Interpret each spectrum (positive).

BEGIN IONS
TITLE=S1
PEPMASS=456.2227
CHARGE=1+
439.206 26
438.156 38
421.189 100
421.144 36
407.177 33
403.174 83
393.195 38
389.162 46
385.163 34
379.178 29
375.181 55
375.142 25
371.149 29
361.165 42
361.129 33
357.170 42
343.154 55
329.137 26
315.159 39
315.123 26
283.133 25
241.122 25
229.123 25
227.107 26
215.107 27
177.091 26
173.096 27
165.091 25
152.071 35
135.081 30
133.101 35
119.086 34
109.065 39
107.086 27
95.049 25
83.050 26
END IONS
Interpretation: The ion is C22H34NO9+. Estimated probability 1.00. Retention 6.6 min.
Assigned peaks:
375.181: C21H27O6+ (loss of CH7NO3)
371.149: C21H23O6+ (loss of CH11NO3)
361.165: C20H25O6+ (loss of C2H9NO3)
361.129: C19H21O7+ (loss of C3H13NO2)
357.170: C21H25O5+ (loss of CH9NO4)
343.154: C20H23O5+
315.159: C19H23O4+
241.122: C16H17O2+
229.123: C15H17O2+
227.107: C15H15O2+
215.107: C14H15O2+
177.091: C11H13O2+
165.091: C10H13O2+
152.071: C8H10NO2+
135.081: C9H11O+
119.086: C9H11+
109.065: C7H9O+
107.086: C8H11+
95.049: C6H7O+
83.050: C5H7O+

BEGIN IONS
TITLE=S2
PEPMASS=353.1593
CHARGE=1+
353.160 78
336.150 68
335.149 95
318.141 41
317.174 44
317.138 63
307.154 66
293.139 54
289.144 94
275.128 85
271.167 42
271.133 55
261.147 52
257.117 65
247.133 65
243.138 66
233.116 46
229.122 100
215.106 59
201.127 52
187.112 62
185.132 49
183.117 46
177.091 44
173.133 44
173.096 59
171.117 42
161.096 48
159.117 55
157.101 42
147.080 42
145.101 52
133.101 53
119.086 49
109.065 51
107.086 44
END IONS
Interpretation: C18H25O7+; most likely C18H24O7 as [M+H]+. No structure assigned. Estimated probability 0.86. Retention 6.4 min.
Assigned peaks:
353.160: C18H25O7+ precursor
317.138: C18H21O5+ (loss of 2 H2O)
307.154: C17H23O5+ (loss of CH2O2)
293.139: C16H21O5+ (loss of C2H4O2)
289.144: C17H21O4+ (loss of CH2O2 + H2O)
275.128: C16H19O4+ (loss of C2H6O3)
271.133: C17H19O3+ (loss of CH6O4)
257.117: C16H17O3+ (loss of C2H8O4)
247.133: C15H19O3+
229.122: C15H17O2+
215.106: C14H15O2+
201.127: C14H17O+
187.112: C13H15O+
185.132: C14H17+
183.117: C14H15+
177.091: C11H13O2+
173.133: C13H17+
171.117: C13H15+
147.080: C10H11O+
119.086: C9H11+
109.065: C7H9O+
107.086: C8H11+

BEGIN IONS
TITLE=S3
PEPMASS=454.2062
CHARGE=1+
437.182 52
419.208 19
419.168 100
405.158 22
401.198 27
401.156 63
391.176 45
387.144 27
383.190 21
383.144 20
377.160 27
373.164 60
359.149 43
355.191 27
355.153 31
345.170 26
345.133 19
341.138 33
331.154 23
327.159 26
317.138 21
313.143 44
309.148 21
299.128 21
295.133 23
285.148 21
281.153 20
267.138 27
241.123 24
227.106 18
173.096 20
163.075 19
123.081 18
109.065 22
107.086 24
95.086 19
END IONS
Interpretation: C22H32NO9+; most likely C22H28O9 as [M+NH4]+. No structure assigned. Estimated probability 0.95. Retention 6.2 min.
Assigned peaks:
437.182: C22H29O9+ (loss of NH3)
391.176: C21H27O7+ (loss of CH5NO2)
387.144: C21H23O7+ (loss of CH9NO2)
377.160: C20H25O7+ (loss of C2H7NO2)
373.164: C21H25O6+ (loss of CH7NO3)
345.170: C20H25O5+
341.138: C20H21O5+
327.159: C20H23O4+
317.138: C18H21O5+
313.143: C19H21O4+
295.133: C19H19O3+
241.123: C16H17O2+
163.075: C10H11O2+
123.081: C8H11O+
109.065: C7H9O+
107.086: C8H11+
95.086: C7H11+

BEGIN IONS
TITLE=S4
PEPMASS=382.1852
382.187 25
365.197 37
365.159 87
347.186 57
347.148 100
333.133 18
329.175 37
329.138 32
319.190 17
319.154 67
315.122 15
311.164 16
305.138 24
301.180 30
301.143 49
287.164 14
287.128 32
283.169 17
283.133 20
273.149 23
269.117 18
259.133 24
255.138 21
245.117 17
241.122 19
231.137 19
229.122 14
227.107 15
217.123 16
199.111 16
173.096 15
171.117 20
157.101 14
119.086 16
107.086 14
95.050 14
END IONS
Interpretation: C19H28NO7+; most likely C19H24O7 as [M+NH4]+. No structure assigned. Retention 6.6 min.

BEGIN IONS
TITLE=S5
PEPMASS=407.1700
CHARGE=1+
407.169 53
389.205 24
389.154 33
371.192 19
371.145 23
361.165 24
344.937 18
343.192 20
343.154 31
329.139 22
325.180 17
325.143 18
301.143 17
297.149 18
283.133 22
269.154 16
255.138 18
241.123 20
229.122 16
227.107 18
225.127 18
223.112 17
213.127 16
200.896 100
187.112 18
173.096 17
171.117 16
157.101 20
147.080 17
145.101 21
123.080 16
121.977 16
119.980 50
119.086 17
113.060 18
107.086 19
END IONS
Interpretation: Best ion formula, uncertain: C21H27O8+. Estimated probability 0.69. Retention 6.4 min.
Assigned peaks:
407.169: C21H27O8+ precursor
361.165: C20H25O6+ (loss of CH2O2)
343.154: C20H23O5+ (loss of CH2O2 + H2O)
329.139: C19H21O5+ (loss of C2H6O3)
325.143: C20H21O4+ (loss of CH6O4)
301.143: C18H21O4+
297.149: C19H21O3+
283.133: C18H19O3+
269.154: C18H21O2+
255.138: C17H19O2+
241.123: C16H17O2+
229.122: C15H17O2+
227.107: C15H15O2+
225.127: C16H17O+
223.112: C16H15O+
213.127: C15H17O+
187.112: C13H15O+
171.117: C13H15+
147.080: C10H11O+
123.080: C8H11O+
119.086: C9H11+
113.060: C6H9O2+
107.086: C8H11+

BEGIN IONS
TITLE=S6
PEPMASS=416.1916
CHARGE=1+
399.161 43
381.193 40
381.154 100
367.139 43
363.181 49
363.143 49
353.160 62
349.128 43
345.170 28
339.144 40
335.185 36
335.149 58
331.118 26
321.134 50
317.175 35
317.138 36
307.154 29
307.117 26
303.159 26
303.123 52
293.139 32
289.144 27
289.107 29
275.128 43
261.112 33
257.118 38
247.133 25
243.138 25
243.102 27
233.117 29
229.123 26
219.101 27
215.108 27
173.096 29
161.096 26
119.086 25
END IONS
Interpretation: C19H30NO9+; most likely C19H26O9 as [M+NH4]+. No structure assigned. Estimated probability 0.97. Retention 6.1 min.
Assigned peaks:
367.139: C18H23O8+ (loss of CH7NO)
353.160: C18H25O7+ (loss of CH5NO2)
349.128: C18H21O7+ (loss of CH9NO2)
339.144: C17H23O7+ (loss of C2H7NO2)
335.149: C18H23O6+ (loss of CH7NO3)
331.118: C18H19O6+ (loss of CH11NO3)
321.134: C17H21O6+ (loss of C2H9NO3)
317.138: C18H21O5+ (loss of CH9NO4)
307.154: C17H23O5+
303.159: C18H23O4+
303.123: C17H19O5+
293.139: C16H21O5+
289.144: C17H21O4+
289.107: C16H17O5+
275.128: C16H19O4+
257.118: C16H17O3+
247.133: C15H19O3+
243.138: C16H19O2+
215.108: C14H15O2+
119.086: C9H11+

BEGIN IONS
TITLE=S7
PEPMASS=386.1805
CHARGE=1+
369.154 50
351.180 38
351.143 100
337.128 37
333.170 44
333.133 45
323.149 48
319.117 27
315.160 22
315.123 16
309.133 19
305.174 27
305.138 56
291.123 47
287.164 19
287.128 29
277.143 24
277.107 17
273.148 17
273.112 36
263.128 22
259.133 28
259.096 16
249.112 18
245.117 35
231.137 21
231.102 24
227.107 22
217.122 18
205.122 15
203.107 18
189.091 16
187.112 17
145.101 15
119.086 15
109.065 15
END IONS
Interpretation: C18H28NO8+; most likely C18H24O8 as [M+NH4]+. No structure assigned. Estimated probability 0.98. Retention 6.1 min.
Assigned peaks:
369.154: C18H25O8+ (loss of NH3)
323.149: C17H23O6+ (loss of CH5NO2)
315.123: C18H19O5+ (loss of H9NO3)
309.133: C16H21O6+ (loss of C2H7NO2)
305.138: C17H21O5+ (loss of CH7NO3)
291.123: C16H19O5+ (loss of C2H9NO3)
287.128: C17H19O4+ (loss of CH9NO4)
277.107: C15H17O5+
273.112: C16H17O4+
263.128: C15H19O4+
259.133: C16H19O3+
259.096: C15H15O4+
249.112: C14H17O4+
245.117: C15H17O3+
227.107: C15H15O2+
217.122: C14H17O2+
203.107: C13H15O2+
189.091: C12H13O2+
187.112: C13H15O+
119.086: C9H11+
109.065: C7H9O+

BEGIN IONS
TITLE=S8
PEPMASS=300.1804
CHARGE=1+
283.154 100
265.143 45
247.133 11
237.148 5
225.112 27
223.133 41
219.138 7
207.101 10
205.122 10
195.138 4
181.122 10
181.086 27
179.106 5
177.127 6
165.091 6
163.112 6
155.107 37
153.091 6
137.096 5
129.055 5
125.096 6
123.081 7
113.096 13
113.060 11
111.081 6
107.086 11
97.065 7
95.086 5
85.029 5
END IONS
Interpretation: C15H26NO5+; most likely C15H22O5 as [M+NH4]+. No structure assigned. Estimated probability 0.99. Retention 6.5 min.
Assigned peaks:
265.143: C15H21O4+ (loss of H2O + NH3)
247.133: C15H19O3+ (loss of 2 H2O + NH3)
237.148: C14H21O3+ (loss of CH5NO2)
225.112: C12H17O4+ (loss of C3H9NO)
223.133: C13H19O3+ (loss of C2H7NO2)
219.138: C14H19O2+ (loss of CH7NO3)
207.101: C12H15O3+ (loss of C3H11NO2)
205.122: C13H17O2+ (loss of C2H9NO3)
195.138: C12H19O2+
181.122: C11H17O2+
181.086: C10H13O3+
179.106: C11H15O2+
177.127: C12H17O+
165.091: C10H13O2+
163.112: C11H15O+
155.107: C9H15O2+
153.091: C9H13O2+
137.096: C9H13O+
129.055: C6H9O3+
125.096: C8H13O+
123.081: C8H11O+
113.096: C7H13O+
113.060: C6H9O2+
111.081: C7H11O+
107.086: C8H11+
97.065: C6H9O+
95.086: C7H11+
85.029: C4H5O2+

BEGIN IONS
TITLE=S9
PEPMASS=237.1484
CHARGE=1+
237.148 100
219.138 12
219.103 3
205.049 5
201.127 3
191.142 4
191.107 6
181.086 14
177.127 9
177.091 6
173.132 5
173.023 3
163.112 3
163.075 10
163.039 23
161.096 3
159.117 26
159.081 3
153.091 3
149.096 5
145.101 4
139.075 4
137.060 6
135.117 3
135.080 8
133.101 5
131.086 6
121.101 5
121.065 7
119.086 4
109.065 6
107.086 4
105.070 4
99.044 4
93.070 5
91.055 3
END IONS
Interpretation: C14H21O3+; most likely C14H20O3 as [M+H]+. No structure assigned. Estimated probability 0.89. Retention 6.6 min.
Assigned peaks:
237.148: C14H21O3+ precursor
219.138: C14H19O2+ (loss of H2O)
191.107: C12H15O2+ (loss of C2H6O)
181.086: C10H13O3+ (loss of C4H8)
177.127: C12H17O+ (loss of C2H4O2)
177.091: C11H13O2+ (loss of C3H8O)
173.132: C13H17+ (loss of CH2O2 + H2O)
163.112: C11H15O+ (loss of C3H6O2)
163.075: C10H11O2+ (loss of C4H10O)
159.081: C11H11O+ (loss of C3H10O2)
153.091: C9H13O2+ (loss of C5H8O)
149.096: C10H13O+ (loss of C4H8O2)
139.075: C8H11O2+ (loss of C6H10O)
137.060: C8H9O2+
135.117: C10H15+
135.080: C9H11O+
131.086: C10H11+
121.065: C8H9O+
119.086: C9H11+
109.065: C7H9O+
107.086: C8H11+
105.070: C8H9+
99.044: C5H7O2+
93.070: C7H9+
91.055: C7H7+

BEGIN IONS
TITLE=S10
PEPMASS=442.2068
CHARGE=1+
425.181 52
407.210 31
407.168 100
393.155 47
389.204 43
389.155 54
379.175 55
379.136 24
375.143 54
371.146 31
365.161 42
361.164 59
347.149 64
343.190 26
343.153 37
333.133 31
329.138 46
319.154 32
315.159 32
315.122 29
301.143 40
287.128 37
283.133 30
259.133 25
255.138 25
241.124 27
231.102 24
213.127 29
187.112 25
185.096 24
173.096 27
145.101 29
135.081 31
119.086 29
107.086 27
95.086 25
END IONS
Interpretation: C21H32NO9+; most likely C21H28O9 as [M+NH4]+. No structure assigned. Estimated probability 0.96. Retention 6.5 min.
Assigned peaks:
425.181: C21H29O9+ (loss of NH3)
393.155: C20H25O8+ (loss of CH7NO)
379.175: C20H27O7+ (loss of CH5NO2)
365.161: C19H25O7+ (loss of C2H7NO2)
347.149: C19H23O6+ (loss of C2H9NO3)
333.133: C18H21O6+
329.138: C19H21O5+
319.154: C18H23O5+
301.143: C18H21O4+
283.133: C18H19O3+
259.133: C16H19O3+
241.124: C16H17O2+
231.102: C14H15O3+
213.127: C15H17O+
187.112: C13H15O+
185.096: C13H13O+
135.081: C9H11O+
119.086: C9H11+
107.086: C8H11+
95.086: C7H11+

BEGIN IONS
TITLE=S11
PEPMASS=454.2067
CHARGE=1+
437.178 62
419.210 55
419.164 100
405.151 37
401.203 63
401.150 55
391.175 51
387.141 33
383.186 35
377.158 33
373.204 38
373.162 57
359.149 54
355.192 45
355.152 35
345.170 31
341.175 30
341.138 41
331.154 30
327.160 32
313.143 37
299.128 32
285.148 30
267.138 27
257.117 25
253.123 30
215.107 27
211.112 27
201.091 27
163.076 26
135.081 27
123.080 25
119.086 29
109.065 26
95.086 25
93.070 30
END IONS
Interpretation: The ion is C22H32NO9+. A better scan would help confirm this. Retention 6.7 min.

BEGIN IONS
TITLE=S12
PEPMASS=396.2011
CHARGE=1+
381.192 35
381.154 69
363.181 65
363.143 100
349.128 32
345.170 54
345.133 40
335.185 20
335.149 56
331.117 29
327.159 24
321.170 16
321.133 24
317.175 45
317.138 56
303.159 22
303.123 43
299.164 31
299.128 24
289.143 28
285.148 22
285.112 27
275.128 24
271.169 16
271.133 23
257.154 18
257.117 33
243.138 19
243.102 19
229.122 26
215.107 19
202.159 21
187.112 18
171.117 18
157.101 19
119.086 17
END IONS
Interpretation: The ion is C20H30NO7+. Estimated probability 0.91. Retention 6.3 min.
Assigned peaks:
335.185: C19H27O5+ (loss of CH3NO2)
335.149: C18H23O6+ (loss of C2H7NO)
321.170: C18H25O5+ (loss of C2H5NO2)
321.133: C17H21O6+ (loss of C3H9NO)
317.175: C19H25O4+ (loss of CH5NO3)
303.123: C17H19O5+ (loss of C3H11NO2)
299.164: C19H23O3+ (loss of CH7NO4)
299.128: C18H19O4+ (loss of C2H11NO3)
289.143: C17H21O4+
285.112: C17H17O4+
275.128: C16H19O4+
271.169: C18H23O2+
271.133: C17H19O3+
257.154: C17H21O2+
243.138: C16H19O2+
229.122: C15H17O2+
215.107: C14H15O2+
202.159: C14H20N+
187.112: C13H15O+
171.117: C13H15+
119.086: C9H11+

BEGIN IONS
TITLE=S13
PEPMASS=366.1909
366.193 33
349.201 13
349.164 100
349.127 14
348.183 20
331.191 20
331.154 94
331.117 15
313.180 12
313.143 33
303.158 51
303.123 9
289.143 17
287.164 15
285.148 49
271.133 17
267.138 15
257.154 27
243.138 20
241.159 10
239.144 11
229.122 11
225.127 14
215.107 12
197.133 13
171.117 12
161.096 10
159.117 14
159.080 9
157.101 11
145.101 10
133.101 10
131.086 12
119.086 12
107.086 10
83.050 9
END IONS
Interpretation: C19H28NO6+; most likely C19H24O6 as [M+NH4]+. No structure assigned. Retention 6.6 min.

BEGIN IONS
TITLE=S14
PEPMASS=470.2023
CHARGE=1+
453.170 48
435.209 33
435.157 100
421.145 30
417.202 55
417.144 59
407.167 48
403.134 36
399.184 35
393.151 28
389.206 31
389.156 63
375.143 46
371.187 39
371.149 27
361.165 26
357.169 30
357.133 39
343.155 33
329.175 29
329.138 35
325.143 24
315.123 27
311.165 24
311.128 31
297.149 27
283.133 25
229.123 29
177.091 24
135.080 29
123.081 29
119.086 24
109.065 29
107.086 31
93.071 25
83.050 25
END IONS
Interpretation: The ion is C22H32NO10+. Retention 6.2 min.

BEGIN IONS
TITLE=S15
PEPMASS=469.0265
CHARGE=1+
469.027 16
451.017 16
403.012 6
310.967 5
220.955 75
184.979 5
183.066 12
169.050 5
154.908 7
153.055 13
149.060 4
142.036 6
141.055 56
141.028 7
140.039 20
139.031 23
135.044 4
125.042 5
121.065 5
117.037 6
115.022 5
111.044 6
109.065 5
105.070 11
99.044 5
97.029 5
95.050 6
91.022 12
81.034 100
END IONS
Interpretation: Precursor loses H2O to 451.017. Small ions: 153.055 C8H9O3+, 141.055 C7H9O3+, 111.044 C6H7O2+, 105.070 C8H9+, 99.044 C5H7O2+, 97.029 C5H5O2+, 95.050 C6H7O+, 81.034 C5H5O+. No confident formula. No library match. Retention 6.5 min.

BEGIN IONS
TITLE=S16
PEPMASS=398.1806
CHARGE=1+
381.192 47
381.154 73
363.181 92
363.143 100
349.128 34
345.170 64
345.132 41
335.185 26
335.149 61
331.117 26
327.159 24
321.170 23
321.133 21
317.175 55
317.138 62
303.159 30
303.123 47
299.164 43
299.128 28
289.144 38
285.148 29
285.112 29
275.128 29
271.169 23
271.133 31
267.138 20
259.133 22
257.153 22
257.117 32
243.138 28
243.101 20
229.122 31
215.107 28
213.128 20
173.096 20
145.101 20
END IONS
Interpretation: C19H28NO8+; most likely C19H24O8 as [M+NH4]+. No structure assigned. Retention 6.4 min.

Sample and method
Source given for the study: environmental samples
Instrument: Q Exactive
Preparation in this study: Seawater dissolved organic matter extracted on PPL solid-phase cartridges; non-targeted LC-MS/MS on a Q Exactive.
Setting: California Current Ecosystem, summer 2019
Extract: PPL solid-phase extraction
Material: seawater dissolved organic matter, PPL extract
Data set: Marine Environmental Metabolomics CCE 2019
